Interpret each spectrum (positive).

add_spectrum(title="S1", precMz=432.3149, m_z=[111.119, 133.066, 133.102, 135.121, 137.047, 139.052, 151.076, 197.133, 209.154, 228.188, 243.171, 259.169, 275.200, 279.220, 357.279, 367.295, 380.268, 389.271, 391.292, 395.296, 402.763, 413.307, 414.306, 415.330, 416.321, 430.268, 430.302, 432.311], ab=[150, 205, 177, 263, 999, 657, 150, 254, 150, 134, 144, 205, 147, 162, 226, 153, 177, 183, 174, 287, 180, 470, 272, 315, 287, 214, 244, 648], assignment=["C8H15+", "C9H9O+", "C10H13+", "", "", "", "C9H11O2+", "C15H17+", "C13H21O2+", "", "", "C17H23O2+", "C18H27O2+", "", "C24H37O2+", "", "", "C24H37O4+", "C24H39O4+", "", "", "", "C26H40NO3+", "", "", "", "", "precursor"])
Annotation: Best ion formula, uncertain: C26H42NO4+. tR 6.0 min.

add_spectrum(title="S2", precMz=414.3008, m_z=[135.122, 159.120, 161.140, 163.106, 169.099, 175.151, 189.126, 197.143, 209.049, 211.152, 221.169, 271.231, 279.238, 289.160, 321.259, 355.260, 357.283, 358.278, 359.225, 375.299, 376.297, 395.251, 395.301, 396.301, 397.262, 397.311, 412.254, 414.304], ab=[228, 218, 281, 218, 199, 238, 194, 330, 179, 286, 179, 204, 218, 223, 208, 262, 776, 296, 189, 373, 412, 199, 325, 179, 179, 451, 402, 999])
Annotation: Best ion formula, uncertain: C26H40NO3+. This ion alone may not settle the call. tR 6.1 min.

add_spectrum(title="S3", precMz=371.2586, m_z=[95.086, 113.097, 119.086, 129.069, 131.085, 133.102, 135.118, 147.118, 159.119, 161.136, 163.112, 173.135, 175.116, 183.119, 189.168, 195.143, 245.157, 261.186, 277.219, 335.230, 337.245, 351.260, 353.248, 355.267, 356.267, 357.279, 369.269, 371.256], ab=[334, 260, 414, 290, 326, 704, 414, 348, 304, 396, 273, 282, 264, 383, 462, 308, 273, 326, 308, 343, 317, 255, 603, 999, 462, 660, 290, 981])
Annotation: Best ion formula, uncertain: C24H35O3+. tR 6.1 min.

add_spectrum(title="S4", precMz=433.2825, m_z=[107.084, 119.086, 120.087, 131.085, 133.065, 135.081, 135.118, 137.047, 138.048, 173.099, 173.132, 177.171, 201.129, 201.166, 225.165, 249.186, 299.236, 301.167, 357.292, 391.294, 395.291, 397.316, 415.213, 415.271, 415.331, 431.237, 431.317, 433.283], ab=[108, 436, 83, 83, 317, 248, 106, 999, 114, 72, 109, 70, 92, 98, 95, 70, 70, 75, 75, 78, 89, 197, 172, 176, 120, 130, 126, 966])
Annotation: Mass differences fit H2O to 415.271. Ranked ion formulas (unconfirmed): C23H37N4O4+ 0.20. tR 6.2 min.

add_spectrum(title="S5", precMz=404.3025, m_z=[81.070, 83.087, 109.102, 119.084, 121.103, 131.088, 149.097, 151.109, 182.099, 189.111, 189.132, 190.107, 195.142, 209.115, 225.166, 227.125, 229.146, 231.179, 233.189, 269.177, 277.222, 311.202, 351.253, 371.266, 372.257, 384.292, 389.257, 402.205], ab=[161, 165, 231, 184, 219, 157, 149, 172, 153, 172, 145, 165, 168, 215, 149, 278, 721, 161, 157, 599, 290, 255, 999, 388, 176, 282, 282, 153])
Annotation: Small ions: 121.103 C9H13+, 83.087 C6H11+. tR 6.2 min.

add_spectrum(title="S6", precMz=410.3281, m_z=[119.086, 121.103, 135.117, 147.123, 149.135, 161.135, 163.152, 175.146, 181.124, 187.150, 203.178, 205.163, 215.189, 221.149, 243.216, 247.170, 275.202, 339.272, 355.214, 357.281, 358.282, 373.274, 375.290, 376.295, 392.293, 408.246, 408.392, 410.327], ab=[27, 46, 80, 42, 32, 43, 36, 42, 23, 37, 27, 33, 34, 38, 50, 40, 29, 107, 25, 999, 206, 59, 249, 54, 33, 45, 32, 56], assignment=["", "C9H13+", "C10H15+", "", "", "C12H17+", "", "", "", "", "", "", "", "", "", "", "", "C24H35O+", "", "C24H37O2+", "", "", "C24H39O3+", "", "", "", "", "precursor"])
Annotation: [M+NH4]+ of C24H40O4; probably ChenoDeoxyCholic acid, CC(CCC(=O)O)C1CCC2C3C(O)CC4CC(O)CCC4(C)C3CCC12C or a near isomer. Class: Steroids and steroid derivatives. tR 6.2 min.
Possible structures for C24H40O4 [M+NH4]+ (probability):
- 20% Deoxycholic acid, CC(CCC(=O)O)C1CCC2C3CCC4CC(O)CCC4(C)C3CC(O)C12C
- 12% Hyodeoxycholic acid, CC(CCC(=O)O)C1CCC2C3CC(O)C4CC(O)CCC4(C)C3CCC12C
- 8% ChenoDeoxyCholic acid, CC(CCC(=O)O)C1CCC2C3C(O)CC4CC(O)CCC4(C)C3CCC12C
- 7% 11beta,12beta-Dihydroxy-5beta-cholan-24-oic Acid, CC(CCC(=O)O)C1CCC2C3CCC4CCCCC4(C)C3C(O)C(O)C12C
- 6% CC(CCC(=O)O)C1CCC2C3CCC4CC(O)CCC4(C)C3C(O)CC12C
- 47% none of these

add_spectrum(title="S7", precMz=767.5830, m_z=[135.120, 147.120, 161.134, 163.145, 181.123, 195.138, 201.168, 215.184, 216.185, 247.174, 261.191, 301.219, 321.256, 339.273, 343.264, 355.270, 357.282, 358.285, 359.291, 373.274, 375.222, 375.292, 376.294, 379.250, 391.284, 392.290], ab=[32, 33, 38, 23, 21, 21, 23, 38, 26, 35, 23, 23, 36, 103, 46, 38, 999, 227, 51, 43, 53, 397, 117, 21, 62, 22], assignment=["", "", "", "", "", "", "", "", "", "", "", "", "", "C24H35O+", "C23H35O2+", "", "C24H37O2+", "", "", "C24H37O3+", "C22H31O5+", "C24H39O3+", "", "", "C24H39O4+", ""])
Annotation: [M+H]+ of C48H78O7; a weak lead is CC(CCC(=O)OC1CCC2(C)C(C1)CC(O)C1C2CCC2(C)C(C(C)CCC(=O)O)CCC12)C1CCC2C3C(O)CC4CC(O)CCC4(C)C3CCC12C or something close to it. Class: Steroids and steroid derivatives. tR 6.2 min.

add_spectrum(title="S8", precMz=466.3347, m_z=[75.025, 119.086, 135.119, 147.120, 149.093, 161.136, 174.101, 189.163, 199.149, 214.173, 215.187, 239.143, 239.185, 241.195, 339.275, 373.267, 413.257, 413.304, 428.315, 429.317, 430.310, 431.321, 447.311, 448.272, 448.326, 449.329, 464.316, 466.337], ab=[125, 129, 108, 102, 125, 94, 82, 90, 114, 97, 105, 99, 96, 123, 152, 110, 78, 185, 132, 91, 189, 225, 100, 94, 999, 114, 111, 297], assignment=["", "C9H11+", "C10H15+", "C8H19S+", "", "C9H21S+", "", "", "C15H19+", "", "", "C17H19O+", "C15H27S+", "C18H25+", "C21H39OS+", "", "", "", "", "", "", "", "", "", "C27H46NO2S+", "", "", "precursor"])
Annotation: Best ion formula, uncertain: C27H48NO3S+. This scan alone may not settle the call. tR 6.3 min.

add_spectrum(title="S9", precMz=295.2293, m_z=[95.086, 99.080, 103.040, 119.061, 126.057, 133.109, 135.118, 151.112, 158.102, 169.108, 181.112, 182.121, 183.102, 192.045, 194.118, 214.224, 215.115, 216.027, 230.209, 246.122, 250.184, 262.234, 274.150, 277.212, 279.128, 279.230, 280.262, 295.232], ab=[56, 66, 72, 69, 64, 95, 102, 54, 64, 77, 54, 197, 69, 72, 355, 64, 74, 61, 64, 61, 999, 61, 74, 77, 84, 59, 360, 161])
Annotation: Best ion formula, uncertain: C18H31O3+. This scan alone may not settle the call. Much of the strong signal is not assigned to this ion. tR 6.4 min.

add_spectrum(title="S10", precMz=468.3095, m_z=[75.025, 90.056, 99.079, 109.100, 121.105, 125.001, 133.102, 145.102, 184.075, 185.084, 195.139, 197.136, 203.178, 215.183, 219.142, 239.144, 285.191, 285.247, 297.223, 301.213, 339.279, 430.314, 431.318, 448.323, 449.328, 450.308, 466.339, 468.309], ab=[33, 33, 38, 42, 42, 99, 37, 49, 999, 42, 40, 34, 39, 54, 40, 55, 38, 42, 34, 34, 36, 257, 103, 109, 76, 49, 89, 500], assignment=["", "", "", "", "", "C2H6O4P+", "", "C11H13+", "", "C9H13O4+", "C12H19O2+", "", "", "C16H23+", "", "", "", "", "", "", "", "", "", "", "", "", "", "precursor"])
Annotation: Best ion formula, uncertain: C22H47NO7P+. Class: Glycerophospholipids. tR 6.5 min.

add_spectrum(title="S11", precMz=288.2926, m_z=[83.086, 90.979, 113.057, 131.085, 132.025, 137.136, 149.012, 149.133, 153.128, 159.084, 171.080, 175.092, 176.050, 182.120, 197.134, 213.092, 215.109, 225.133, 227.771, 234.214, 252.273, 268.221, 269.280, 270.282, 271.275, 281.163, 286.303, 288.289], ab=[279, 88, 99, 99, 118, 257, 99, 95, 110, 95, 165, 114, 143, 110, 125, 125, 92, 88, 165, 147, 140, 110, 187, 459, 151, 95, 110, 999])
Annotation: Best ion formula, uncertain: C17H38NO2+. This scan alone may not settle the call. tR 6.7 min.

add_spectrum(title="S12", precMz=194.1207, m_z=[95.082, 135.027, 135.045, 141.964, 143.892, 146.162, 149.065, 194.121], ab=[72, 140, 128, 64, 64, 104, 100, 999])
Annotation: Best ion formula, uncertain: C11H16NO2+. This scan alone may not settle the call. tR 6.7 min.

add_spectrum(title="S13", precMz=263.2032, m_z=[79.054, 81.070, 93.071, 105.071, 107.086, 119.088, 121.103, 129.071, 133.105, 135.119, 137.132, 148.121, 149.135, 161.108, 161.133, 163.108, 163.149, 175.111, 179.103, 185.132, 193.122, 198.094, 212.111, 221.151, 244.132, 245.192, 253.160, 263.203], ab=[134, 76, 54, 109, 143, 114, 45, 58, 57, 95, 38, 92, 130, 43, 88, 57, 43, 90, 73, 87, 54, 49, 57, 41, 57, 105, 42, 999], assignment=["C6H7+", "C6H9+", "C7H9+", "C8H9+", "C8H11+", "C9H11+", "C9H13+", "C10H9+", "", "C10H15+", "C10H17+", "", "C11H17+", "", "C12H17+", "", "C12H19+", "C12H15O+", "", "C14H17+", "C12H17O2+", "", "", "", "", "C17H25O+", "", "precursor"])
Annotation: Best ion formula, uncertain: C17H27O2+. tR 6.8 min.

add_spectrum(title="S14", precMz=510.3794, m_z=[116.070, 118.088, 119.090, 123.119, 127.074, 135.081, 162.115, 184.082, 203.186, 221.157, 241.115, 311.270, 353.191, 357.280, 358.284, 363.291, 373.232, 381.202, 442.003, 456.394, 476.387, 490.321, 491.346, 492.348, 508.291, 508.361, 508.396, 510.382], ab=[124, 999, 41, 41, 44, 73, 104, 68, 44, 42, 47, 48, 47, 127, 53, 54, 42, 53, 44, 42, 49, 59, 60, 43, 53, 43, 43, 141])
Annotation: Small ions: 118.088 C5H12NO2+, 116.070 C5H10NO2+. tR 6.9 min.

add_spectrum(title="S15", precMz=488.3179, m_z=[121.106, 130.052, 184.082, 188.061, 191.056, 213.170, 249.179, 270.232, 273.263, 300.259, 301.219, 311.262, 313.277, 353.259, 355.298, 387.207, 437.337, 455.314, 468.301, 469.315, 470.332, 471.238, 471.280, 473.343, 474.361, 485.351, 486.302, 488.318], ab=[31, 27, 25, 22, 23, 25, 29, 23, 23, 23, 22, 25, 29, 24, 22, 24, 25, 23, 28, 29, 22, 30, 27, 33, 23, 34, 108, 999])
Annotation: Best ion formula, uncertain: C27H47NNaO3S+. This ion alone may not settle the call. tR 7.1 min.

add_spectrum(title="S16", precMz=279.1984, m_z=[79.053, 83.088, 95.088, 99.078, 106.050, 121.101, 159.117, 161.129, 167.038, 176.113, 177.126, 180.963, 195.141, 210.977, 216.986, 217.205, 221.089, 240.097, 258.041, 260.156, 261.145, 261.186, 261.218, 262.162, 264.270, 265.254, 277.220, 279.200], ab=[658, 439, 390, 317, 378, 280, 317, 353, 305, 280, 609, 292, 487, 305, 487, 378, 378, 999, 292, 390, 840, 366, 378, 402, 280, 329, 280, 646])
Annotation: Best ion formula, uncertain: C17H27O3+. This scan alone may not settle the call. Much of the strong signal is not assigned to this ion. tR 7.1 min.

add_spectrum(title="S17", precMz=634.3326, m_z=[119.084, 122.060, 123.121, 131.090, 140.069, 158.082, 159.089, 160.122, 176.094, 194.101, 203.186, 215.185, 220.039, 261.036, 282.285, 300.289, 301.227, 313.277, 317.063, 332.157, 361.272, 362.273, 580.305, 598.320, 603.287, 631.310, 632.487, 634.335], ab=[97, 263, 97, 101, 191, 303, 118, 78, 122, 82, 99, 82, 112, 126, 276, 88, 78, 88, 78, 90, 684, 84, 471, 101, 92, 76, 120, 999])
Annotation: Mass differences fit CH5N to 603.287, 3 H2O to 580.305. tR 7.2 min.

add_spectrum(title="S18", precMz=586.3364, m_z=[82.072, 104.107, 122.064, 140.069, 158.085, 176.090, 184.058, 184.078, 197.083, 220.049, 294.076, 313.278, 314.277, 315.291, 454.300, 514.298, 519.310, 531.243, 532.307, 533.307, 533.370, 544.347, 549.373, 550.321, 568.318, 583.338, 584.347, 586.335], ab=[56, 60, 93, 157, 301, 193, 45, 100, 48, 59, 84, 999, 148, 163, 49, 149, 67, 142, 598, 161, 57, 62, 48, 71, 65, 114, 80, 930], assignment=["", "C5H14NO+", "", "", "", "", "", "C12H10NO+", "C10H13O4+", "C7H10NO7+", "", "C19H37O3+", "", "C19H39O3+", "C21H45NO7P+", "C26H45NO7P+", "", "", "C26H47NO8P+", "", "", "", "", "C26H49NO9P+", "", "", "", "precursor"])
Annotation: C26H53NO11P+; most likely C26H52NO11P as [M+H]+. No structure assigned. tR 7.4 min.

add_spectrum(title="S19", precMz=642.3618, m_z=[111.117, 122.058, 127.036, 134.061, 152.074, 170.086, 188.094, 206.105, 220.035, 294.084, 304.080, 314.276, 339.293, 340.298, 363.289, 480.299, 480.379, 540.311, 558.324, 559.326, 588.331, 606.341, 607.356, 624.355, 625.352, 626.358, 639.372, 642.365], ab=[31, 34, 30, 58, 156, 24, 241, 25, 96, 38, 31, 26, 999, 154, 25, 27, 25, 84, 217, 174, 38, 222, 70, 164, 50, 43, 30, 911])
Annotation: Mass differences fit H2O to 624.355, 2 H2O to 606.341. tR 7.5 min.

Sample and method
Species: Mus musculus
MS platform: maXis
Study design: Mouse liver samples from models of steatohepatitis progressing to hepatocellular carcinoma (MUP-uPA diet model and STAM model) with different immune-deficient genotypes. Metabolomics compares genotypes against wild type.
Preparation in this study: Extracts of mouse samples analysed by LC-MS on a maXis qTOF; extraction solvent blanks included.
Genotype: Cd8a knockout
Model: MUP-uPA
Study: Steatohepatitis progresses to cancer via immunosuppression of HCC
